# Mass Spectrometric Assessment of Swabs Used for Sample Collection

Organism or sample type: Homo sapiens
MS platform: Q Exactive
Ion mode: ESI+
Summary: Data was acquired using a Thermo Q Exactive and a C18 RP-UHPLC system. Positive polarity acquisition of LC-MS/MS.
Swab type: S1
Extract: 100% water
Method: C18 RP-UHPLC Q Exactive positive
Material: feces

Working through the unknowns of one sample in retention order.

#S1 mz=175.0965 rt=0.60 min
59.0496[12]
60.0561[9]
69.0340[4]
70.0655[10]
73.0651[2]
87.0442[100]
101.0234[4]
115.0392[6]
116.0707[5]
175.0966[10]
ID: Likely formula C8H14O4 ([M+H]+, ion C8H15O4+).
Peak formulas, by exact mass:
59.0496 C3H7O+
87.0442 C4H7O2+
115.0392 C5H7O3+
175.0966 precursor

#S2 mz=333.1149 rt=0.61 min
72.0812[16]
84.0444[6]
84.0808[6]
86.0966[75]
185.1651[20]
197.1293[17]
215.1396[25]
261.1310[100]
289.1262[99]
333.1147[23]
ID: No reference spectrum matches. No formula scored well. Precursor loses CO2 to 289.1262. Small ions: 86.0966 C5H12N+, 84.0808 C5H10N+, 84.0444 C4H6NO+, 72.0812 C4H10N+. Possible markers: 86.0966 (leucine or isoleucine immonium).

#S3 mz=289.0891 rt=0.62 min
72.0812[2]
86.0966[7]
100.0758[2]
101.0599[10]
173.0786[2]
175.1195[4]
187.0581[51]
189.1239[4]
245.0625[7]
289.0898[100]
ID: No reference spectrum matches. No formula scored well. Small ions: 101.0599 C5H9O2+, 86.0966 C5H12N+.

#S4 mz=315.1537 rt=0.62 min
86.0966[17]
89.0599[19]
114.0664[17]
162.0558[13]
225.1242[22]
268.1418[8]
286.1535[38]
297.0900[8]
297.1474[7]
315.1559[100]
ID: Best ion formula, uncertain: C14H23N2O6+.
Peak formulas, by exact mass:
86.0966 C5H12N+
89.0599 C4H9O2+
162.0558 C9H8NO2+
225.1242 C11H17N2O3+
268.1418 C13H20N2O4+•
286.1535 C13H22N2O5+•
315.1559 precursor

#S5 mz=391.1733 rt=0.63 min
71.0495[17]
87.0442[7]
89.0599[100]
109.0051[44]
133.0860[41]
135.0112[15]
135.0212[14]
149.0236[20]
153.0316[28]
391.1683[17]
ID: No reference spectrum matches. No formula scored well. Small ions: 89.0599 C4H9O2+, 87.0442 C4H7O2+, 71.0495 C4H7O+. Possible markers: 89.0599 (polyethylene glycol unit).

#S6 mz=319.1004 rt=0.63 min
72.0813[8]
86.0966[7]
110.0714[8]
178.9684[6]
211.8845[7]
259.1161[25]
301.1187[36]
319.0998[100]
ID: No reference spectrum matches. No formula scored well. Small ions: 110.0714 C5H8N3+, 86.0966 C5H12N+, 72.0813 C4H10N+. Possible markers: 110.0714 (histidine immonium), 86.0966 (leucine or isoleucine immonium).

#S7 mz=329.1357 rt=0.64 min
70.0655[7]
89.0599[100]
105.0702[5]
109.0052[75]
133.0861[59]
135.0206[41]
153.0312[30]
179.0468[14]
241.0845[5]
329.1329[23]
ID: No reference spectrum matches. Formula candidates: C12H26O8P+ 0.39; C17H22NaO5+ 0.10. Small ions: 89.0599 C4H9O2+, 70.0655 C4H8N+. Possible markers: 89.0599 (polyethylene glycol unit).

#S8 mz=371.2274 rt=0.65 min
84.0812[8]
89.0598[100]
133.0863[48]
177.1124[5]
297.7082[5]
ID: [M+H]+ of C16H34O9; best candidate, uncertain: Octaethylene glycol, OCCOCCOCCOCCOCCOCCOCCOCCO. Class: Organooxygen compounds.
Peak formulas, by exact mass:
89.0598 C4H9O2+
Candidates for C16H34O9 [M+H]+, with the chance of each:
Octaethylene glycol, OCCOCCOCCOCCOCCOCCOCCOCCO 0.64
not listed 0.36
